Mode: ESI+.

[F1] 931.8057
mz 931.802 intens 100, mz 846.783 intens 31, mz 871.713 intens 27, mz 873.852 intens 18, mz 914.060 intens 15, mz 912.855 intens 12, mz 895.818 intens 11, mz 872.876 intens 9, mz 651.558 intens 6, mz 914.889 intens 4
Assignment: Ion formula probably C57H107N2O7+. Another ion of the same compound would help confirm this. tR 25.9 min.

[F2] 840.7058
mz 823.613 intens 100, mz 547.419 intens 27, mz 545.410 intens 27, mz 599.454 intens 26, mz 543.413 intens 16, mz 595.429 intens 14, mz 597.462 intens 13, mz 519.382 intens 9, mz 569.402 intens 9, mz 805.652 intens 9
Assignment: Ion formula probably C53H94NO6+. A better scan would help confirm this. Some main peaks are unassigned, so the spectrum may be mixed. tR 25.9 min.

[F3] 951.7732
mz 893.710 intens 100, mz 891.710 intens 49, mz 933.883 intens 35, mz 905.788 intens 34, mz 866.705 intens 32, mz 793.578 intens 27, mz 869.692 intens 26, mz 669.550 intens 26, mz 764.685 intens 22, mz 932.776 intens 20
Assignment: Ion formula probably C59H103N2O7+. Another ion of the same compound would help confirm this. tR 25.9 min.
Annotated peaks: 866.705: C58H92NO4+ (loss of CH11NO3) | 869.692: C57H91NO5+• | 891.710: C57H95O7+ (loss of C2H8N2) | 893.710: C56H95NO7+•

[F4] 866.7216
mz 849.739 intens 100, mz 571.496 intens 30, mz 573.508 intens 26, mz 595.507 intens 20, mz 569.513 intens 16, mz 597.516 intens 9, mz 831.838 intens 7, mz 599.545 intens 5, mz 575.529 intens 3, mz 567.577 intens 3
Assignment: The ion is C55H96NO6+. A better scan would help confirm this. Some main peaks are unassigned, so the spectrum may be mixed. tR 26.0 min.

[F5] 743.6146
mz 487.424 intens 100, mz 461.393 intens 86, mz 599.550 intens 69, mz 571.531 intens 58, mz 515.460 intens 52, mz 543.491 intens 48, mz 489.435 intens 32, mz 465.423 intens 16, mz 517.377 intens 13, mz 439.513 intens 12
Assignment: Ion formula probably C45H84NaO6+. A better scan would help confirm this. tR 26.0 min.

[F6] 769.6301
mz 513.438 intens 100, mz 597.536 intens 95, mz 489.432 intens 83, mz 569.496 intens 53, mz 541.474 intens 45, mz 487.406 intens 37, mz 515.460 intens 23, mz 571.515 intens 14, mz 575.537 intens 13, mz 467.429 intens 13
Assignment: Ion formula probably C47H86NaO6+. A better scan would help confirm this. tR 26.1 min.

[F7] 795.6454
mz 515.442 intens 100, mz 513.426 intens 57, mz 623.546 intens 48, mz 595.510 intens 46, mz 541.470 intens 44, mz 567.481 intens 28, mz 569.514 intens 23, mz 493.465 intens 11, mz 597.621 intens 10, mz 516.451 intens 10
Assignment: Likely formula C49H88O6 ([M+Na]+, ion C49H88NaO6+). Likely class: Glycerolipids. A better scan would help confirm this. tR 26.1 min.
Annotated peaks: 513.426: C32H58NaO3+ | 515.442: C32H60NaO3+ | 569.514: C35H69O5+ | 595.510: C40H67O3+ | 597.621: C39H81O3+ (loss of C10H7NaO3)

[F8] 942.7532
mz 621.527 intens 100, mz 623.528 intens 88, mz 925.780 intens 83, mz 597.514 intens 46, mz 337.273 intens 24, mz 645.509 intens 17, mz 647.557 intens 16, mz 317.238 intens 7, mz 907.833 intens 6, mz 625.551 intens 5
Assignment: Ion formula probably C61H100NO6+. tR 26.1 min.
Annotated peaks: 337.273: C21H37O3+ | 597.514: C39H67NO3+• | 623.528: C41H69NO3+• | 645.509: C40H69O6+ | 647.557: C48H71+

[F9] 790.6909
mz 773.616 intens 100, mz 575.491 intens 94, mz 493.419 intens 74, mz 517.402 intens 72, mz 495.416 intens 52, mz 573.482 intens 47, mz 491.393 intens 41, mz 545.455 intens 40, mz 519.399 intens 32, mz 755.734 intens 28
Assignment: The ion is C49H92NO6+. Some main peaks are unassigned, so the spectrum may be mixed. tR 26.2 min.

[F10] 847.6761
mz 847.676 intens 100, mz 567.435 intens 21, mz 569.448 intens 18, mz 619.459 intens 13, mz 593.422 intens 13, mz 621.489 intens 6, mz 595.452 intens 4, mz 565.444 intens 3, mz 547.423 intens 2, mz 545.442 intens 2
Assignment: Ion formula probably C53H92NaO6+. tR 26.3 min.

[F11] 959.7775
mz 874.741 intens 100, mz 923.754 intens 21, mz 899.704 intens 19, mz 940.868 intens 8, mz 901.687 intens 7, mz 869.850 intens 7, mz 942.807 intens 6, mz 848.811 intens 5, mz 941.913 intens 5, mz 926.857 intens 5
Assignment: Ion formula probably C54H108N2O9P+. tR 26.3 min.

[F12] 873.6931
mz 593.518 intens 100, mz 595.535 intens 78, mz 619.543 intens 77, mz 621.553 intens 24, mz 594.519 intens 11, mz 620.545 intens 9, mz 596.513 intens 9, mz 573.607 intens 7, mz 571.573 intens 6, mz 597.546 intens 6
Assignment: The ion is C55H94NaO6+. A better scan would help confirm this. tR 26.4 min.

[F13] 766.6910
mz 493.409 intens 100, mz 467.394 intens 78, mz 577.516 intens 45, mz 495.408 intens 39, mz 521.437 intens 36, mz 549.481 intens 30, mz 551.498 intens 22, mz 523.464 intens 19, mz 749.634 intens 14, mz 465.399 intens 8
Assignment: The ion is C47H92NO6+. tR 26.7 min.

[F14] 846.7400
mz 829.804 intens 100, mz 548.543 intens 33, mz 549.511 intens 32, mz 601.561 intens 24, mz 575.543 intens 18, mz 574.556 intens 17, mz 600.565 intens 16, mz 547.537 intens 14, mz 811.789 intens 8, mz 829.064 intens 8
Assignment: Ion formula probably C53H98NO6+. The selected precursor is its M+2 isotope peak. tR 26.7 min.

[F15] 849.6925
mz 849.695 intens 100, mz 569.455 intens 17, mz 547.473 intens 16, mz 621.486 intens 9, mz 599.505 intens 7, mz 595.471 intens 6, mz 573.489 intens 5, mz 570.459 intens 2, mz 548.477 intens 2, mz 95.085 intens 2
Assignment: Ion formula probably C53H94NaO6+. tR 26.7 min.
Annotated peaks: 95.085: C7H11+ | 547.473: C35H63O4+ | 573.489: C37H65O4+ | 599.505: C39H67O4+ | 621.486: C39H66NaO4+ | 849.695: C53H94NaO6+ (precursor)

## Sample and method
Instrument: LTQ Velos ETD
Run type: pooled QC
Method: LC-MS/MS lipidomics positive mode
Study: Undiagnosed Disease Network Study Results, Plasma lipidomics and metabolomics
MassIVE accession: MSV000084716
